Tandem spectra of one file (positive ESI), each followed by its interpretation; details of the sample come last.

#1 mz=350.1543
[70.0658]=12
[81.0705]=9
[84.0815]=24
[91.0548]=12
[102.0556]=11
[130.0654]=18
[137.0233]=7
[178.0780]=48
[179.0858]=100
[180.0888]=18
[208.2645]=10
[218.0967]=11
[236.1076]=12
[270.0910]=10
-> By mass alone: 130.0654 C9H8N+, 102.0556 C4H8NO2+, 91.0548 C7H7+, 84.0815 C5H10N+, 81.0705 C6H9+, 70.0658 C4H8N+. Formula: undetermined. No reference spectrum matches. Eluted at 6.6 min. Energy setting: 55.

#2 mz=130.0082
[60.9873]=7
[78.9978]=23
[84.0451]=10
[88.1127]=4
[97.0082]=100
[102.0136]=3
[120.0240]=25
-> Reads as aluminium adduct ion (AlC3H5NO3+). Estimated probability 0.52. Eluted at 7.5 min. Energy setting: 55.

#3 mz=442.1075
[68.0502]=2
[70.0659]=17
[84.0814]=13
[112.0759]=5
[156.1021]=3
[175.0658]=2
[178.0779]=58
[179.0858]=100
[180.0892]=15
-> By mass alone: 112.0759 C6H10NO+, 84.0814 C5H10N+, 70.0659 C4H8N+. Formula candidates: C29H16NO4+, score 0.64. The first would be C29H15NO4 as [M+H]+. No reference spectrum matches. Eluted at 7.3 min. Energy setting: 55.

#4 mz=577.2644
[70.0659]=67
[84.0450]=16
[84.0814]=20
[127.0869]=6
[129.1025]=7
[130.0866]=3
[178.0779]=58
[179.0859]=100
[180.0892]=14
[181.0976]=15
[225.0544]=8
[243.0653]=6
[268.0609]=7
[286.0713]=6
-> By mass alone: 129.1025 C6H13N2O+, 127.0869 C6H11N2O+, 84.0814 C5H10N+, 84.0450 C4H6NO+. Formula: undetermined. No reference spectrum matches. Eluted at 7.2 min. Energy setting: 55.

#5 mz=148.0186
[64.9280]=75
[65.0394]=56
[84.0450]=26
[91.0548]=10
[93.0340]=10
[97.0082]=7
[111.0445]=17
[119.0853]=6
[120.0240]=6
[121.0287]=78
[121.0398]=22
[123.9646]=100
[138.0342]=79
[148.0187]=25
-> Formula: undetermined. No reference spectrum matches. Eluted at 6.9 min. Energy setting: 55.

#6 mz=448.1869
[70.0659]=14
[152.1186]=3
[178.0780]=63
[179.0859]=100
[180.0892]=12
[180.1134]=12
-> Tentative composition C25H26N3O5+. Estimated probability 0.66. Eluted at 7.4 min. Energy setting: 55.
Assigned peaks: 70.0659: C4H8N+ | 178.0780: C14H10+• | 179.0859: C14H11+ | 180.1134: C9H14N3O+

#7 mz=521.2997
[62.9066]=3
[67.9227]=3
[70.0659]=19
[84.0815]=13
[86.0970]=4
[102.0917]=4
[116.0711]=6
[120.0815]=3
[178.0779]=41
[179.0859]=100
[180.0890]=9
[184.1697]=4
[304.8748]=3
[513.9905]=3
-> By mass alone: 116.0711 C5H10NO2+, 84.0815 C5H10N+. Formula: undetermined. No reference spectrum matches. Eluted at 6.4 min. Energy setting: 55.

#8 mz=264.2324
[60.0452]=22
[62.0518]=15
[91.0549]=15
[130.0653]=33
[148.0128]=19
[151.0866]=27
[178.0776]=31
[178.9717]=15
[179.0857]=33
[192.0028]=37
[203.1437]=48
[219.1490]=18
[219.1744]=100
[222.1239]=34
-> Neutral losses: C2H7N to 219.1744. By mass alone: 91.0549 C7H7+. Formula: undetermined. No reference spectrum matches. Eluted at 6.7 min. Energy setting: 55.

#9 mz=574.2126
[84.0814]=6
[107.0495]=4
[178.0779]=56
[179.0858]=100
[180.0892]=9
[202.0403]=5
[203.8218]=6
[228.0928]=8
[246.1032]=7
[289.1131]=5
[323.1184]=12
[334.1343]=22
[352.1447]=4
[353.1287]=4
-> By mass alone: 84.0814 C5H10N+. Formula candidates: C29H38NO7P2+, score 0.12. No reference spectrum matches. Eluted at 7.5 min. Energy setting: 55.

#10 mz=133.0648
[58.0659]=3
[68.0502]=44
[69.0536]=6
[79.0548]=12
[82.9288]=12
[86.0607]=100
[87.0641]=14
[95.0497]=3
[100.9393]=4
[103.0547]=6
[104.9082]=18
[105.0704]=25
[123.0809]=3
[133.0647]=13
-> Composition C9H9O+; not identified further. Another ion of the same compound would help confirm this. Some main peaks are unassigned, so the spectrum may be mixed. The spectrum may be mixed. Eluted at 7.2 min. Energy setting: 55.

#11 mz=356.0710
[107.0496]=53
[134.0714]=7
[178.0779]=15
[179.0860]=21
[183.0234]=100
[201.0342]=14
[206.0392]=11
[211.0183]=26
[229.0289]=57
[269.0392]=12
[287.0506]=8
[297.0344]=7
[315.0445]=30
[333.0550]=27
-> By mass alone: 134.0714 C7H8N3+, 107.0496 C7H7O+. Formula: undetermined. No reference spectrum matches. Eluted at 6.6 min. Energy setting: 55.

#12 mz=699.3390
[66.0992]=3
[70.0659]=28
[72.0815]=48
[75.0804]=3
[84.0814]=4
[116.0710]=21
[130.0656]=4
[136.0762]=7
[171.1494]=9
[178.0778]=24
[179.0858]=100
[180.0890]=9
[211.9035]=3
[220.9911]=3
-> By mass alone: 171.1494 C9H19N2O+, 136.0762 C8H10NO+, 116.0710 C5H10NO2+. Formula: undetermined. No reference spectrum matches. Eluted at 6.7 min. Energy setting: 55.

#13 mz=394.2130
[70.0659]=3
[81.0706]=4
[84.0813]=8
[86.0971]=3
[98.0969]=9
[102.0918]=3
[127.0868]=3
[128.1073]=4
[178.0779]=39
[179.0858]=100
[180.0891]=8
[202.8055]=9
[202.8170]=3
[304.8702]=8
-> Formula candidates: C23H28N3O3+, score 0.78. The first would be C23H27N3O3 as [M+H]+. Assuming C23H28N3O3+: peaks explained: 179.0858 C14H11+, 98.0969 C6H12N+, 84.0813 C5H10N+. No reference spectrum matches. The spectrum may be mixed. Eluted at 6.9 min. Energy setting: 55.

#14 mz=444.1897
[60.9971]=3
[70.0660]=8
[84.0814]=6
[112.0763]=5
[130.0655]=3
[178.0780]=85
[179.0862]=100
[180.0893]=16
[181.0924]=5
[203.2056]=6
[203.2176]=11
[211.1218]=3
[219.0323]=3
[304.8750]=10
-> By mass alone: 112.0763 C6H10NO+, 84.0814 C5H10N+. Formula: undetermined. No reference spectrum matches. Eluted at 7.3 min. Energy setting: 55.

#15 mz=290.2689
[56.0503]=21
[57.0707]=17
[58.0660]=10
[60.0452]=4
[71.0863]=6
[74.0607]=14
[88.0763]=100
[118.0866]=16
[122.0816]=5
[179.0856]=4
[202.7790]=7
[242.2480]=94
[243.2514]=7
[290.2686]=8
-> Likely formula C16H35NO3 ([M+H]+, ion C16H36NO3+). Class: Organonitrogen compounds. Estimated probability 0.88. Eluted at 6.8 min. Energy setting: 55.
Assigned peaks: 56.0503: C3H6N+ | 57.0707: C4H9+ | 58.0660: C3H8N+ | 71.0863: C5H11+ | 74.0607: C3H8NO+ | 88.0763: C4H10NO+ | 118.0866: C5H12NO2+ | 122.0816: C4H12NO3+ | 242.2480: C15H32NO+ | 290.2686: C16H36NO3+ precursor
Chance of each structure for C16H35NO3 [M+H]+: N,N-bis(2-hydroxyethyl)dodecan-1-amine oxide, CCCCCCCCCCCC[N+]([O-])(CCO)CCO (0.49) | not listed (0.51)

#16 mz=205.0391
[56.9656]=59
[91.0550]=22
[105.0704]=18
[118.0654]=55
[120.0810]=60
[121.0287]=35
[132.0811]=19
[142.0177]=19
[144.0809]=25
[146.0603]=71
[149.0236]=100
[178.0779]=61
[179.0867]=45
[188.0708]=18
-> By mass alone: 149.0236 C8H5O3+. Formula: undetermined. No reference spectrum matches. Eluted at 6.8 min. Energy setting: 55.

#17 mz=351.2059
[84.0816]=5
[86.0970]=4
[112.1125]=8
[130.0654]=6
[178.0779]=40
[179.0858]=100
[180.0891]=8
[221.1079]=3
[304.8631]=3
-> By mass alone: 130.0654 C9H8N+, 112.1125 C7H14N+, 84.0816 C5H10N+. Formula candidates: C22H27N2O2+, score 0.09. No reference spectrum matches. Eluted at 6.7 min. Energy setting: 55.

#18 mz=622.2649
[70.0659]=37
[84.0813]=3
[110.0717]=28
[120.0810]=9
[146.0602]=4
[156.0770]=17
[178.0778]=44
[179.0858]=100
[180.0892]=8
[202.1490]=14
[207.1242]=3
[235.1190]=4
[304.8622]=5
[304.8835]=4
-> By mass alone: 156.0770 C6H10N3O2+, 120.0810 C8H10N+, 110.0717 C5H8N3+, 70.0659 C4H8N+. Formula: undetermined. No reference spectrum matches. Eluted at 6.8 min. Energy setting: 55.

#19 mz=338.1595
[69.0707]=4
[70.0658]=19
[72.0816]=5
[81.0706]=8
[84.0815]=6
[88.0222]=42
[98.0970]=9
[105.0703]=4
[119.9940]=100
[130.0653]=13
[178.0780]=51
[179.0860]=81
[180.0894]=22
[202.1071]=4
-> By mass alone: 130.0653 C9H8N+, 98.0970 C6H12N+, 84.0815 C5H10N+, 81.0706 C6H9+, 70.0658 C4H8N+. Formula: undetermined. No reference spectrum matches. Eluted at 6.7 min. Energy setting: 55.

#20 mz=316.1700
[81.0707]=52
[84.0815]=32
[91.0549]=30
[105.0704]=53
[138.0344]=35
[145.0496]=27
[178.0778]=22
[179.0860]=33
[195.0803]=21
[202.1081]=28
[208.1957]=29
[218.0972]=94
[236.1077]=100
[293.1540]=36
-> Formula candidates: C22H22NO+, score 0.74. Assuming C22H22NO+: assigned ions: 236.1077 C16H14NO+, 218.0972 C16H12N+, 195.0803 C14H11O+, 179.0860 C14H11+, 105.0704 C8H9+, 91.0549 C7H7+, 84.0815 C5H10N+, 81.0707 C6H9+. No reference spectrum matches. Eluted at 6.5 min. Energy setting: 55.

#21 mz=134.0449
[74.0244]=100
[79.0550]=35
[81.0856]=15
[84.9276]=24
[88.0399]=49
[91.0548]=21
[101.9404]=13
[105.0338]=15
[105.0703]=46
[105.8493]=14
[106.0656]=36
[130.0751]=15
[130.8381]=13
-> [M+H]+ of C4H7NO4, probably Aspartic acid, NC(CC(=O)O)C(=O)O. Some main peaks are unassigned, so the spectrum may be mixed. Eluted at 7.5 min. Energy setting: 55.

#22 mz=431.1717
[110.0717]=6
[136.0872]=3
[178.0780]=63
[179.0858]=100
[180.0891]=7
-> Formula candidates: C24H23N4O4+, score 0.55. The first would be C24H22N4O4 as [M+H]+. Assuming C24H23N4O4+: fragment formulas: 179.0858 C14H11+, 110.0717 C5H8N3+. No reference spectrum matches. Eluted at 7.4 min. Energy setting: 55.

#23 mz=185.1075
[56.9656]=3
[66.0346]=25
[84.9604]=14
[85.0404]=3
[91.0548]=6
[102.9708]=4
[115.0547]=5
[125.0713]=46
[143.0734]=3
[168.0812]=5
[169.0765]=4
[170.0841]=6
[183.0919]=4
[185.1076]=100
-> Likely formula C12H12N2 ([M+H]+, ion C12H13N2+). Eluted at 7.4 min. Energy setting: 55.

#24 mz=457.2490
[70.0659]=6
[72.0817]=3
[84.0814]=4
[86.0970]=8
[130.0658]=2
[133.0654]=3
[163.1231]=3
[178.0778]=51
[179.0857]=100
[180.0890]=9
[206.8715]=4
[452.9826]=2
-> Tentative composition C29H33N2O3+. Estimated probability 0.54. Eluted at 6.8 min. Energy setting: 55.
Assigned peaks: 70.0659: C4H8N+ | 84.0814: C5H10N+ | 86.0970: C5H12N+ | 178.0778: C14H10+• | 179.0857: C14H11+

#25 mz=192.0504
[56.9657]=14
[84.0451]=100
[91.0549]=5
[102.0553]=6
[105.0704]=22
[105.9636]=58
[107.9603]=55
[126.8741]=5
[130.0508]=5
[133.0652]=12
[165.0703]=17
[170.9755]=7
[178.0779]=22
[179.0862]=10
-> Likely formula C6H9NO6 ([M+H]+, ion C6H10NO6+). Some main peaks are unassigned, so the spectrum may be mixed. Eluted at 7.5 min. Energy setting: 55.

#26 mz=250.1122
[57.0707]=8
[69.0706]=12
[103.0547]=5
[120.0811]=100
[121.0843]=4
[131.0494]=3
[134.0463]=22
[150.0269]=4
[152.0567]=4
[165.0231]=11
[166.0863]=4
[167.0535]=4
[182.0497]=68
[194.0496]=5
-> Likely formula C11H15N5S ([M+H]+, ion C11H16N5S+). Class: Imidazopyrimidines. Estimated probability 0.80. The spectrum may be mixed. Eluted at 6.9 min. Energy setting: 55.
Assigned peaks: 57.0707: C4H9+ | 69.0706: C5H9+ | 103.0547: C8H7+ | 120.0811: C8H10N+ | 134.0463: C5H4N5+ | 165.0231: C6H5N4S+ | 182.0497: C6H8N5S+ | 194.0496: C7H8N5S+
Chance of each structure for C11H15N5S [M+H]+: N-(3-methylbut-2-enyl)-2-methylsulfanyl-7H-purin-6-amine, CSc1nc(NCC=C(C)C)c2[nH]cnc2n1 (0.48) | not listed (0.52)

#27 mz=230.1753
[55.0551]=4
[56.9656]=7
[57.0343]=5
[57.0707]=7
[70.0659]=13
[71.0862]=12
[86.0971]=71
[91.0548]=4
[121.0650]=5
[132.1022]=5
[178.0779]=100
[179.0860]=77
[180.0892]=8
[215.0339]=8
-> Tentative composition C12H24NO3+. Some main peaks are unassigned, so the spectrum may be mixed. Eluted at 7.5 min. Energy setting: 55.

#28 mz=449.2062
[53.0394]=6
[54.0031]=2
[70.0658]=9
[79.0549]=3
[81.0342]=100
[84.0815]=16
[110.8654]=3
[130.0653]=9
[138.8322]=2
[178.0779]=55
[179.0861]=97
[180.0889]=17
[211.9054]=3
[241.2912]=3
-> By mass alone: 130.0653 C9H8N+, 84.0815 C5H10N+, 81.0342 C5H5O+, 70.0658 C4H8N+. Formula candidates: C18H33N4O7S+, score 0.09. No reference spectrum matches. Eluted at 6.7 min. Energy setting: 55.

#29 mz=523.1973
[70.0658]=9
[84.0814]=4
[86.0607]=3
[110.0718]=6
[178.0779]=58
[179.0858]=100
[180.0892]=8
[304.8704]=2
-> By mass alone: 110.0718 C5H8N3+, 70.0658 C4H8N+. Formula: undetermined. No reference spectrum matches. Eluted at 7.5 min. Energy setting: 55.

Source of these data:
Species: Bacteroides thetaiotaomicron
MS platform: Thermo Q-Exactive HF
Study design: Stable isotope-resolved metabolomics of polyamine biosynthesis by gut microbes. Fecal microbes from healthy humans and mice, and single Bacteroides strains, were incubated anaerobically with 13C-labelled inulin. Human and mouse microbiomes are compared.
This injection: material: microbial cells; strain: ATCC 29148; method: Fmoc-derivatization-LC-HRMS; treatment: 13C-labelled inulin tracer; time: 24 h
Project: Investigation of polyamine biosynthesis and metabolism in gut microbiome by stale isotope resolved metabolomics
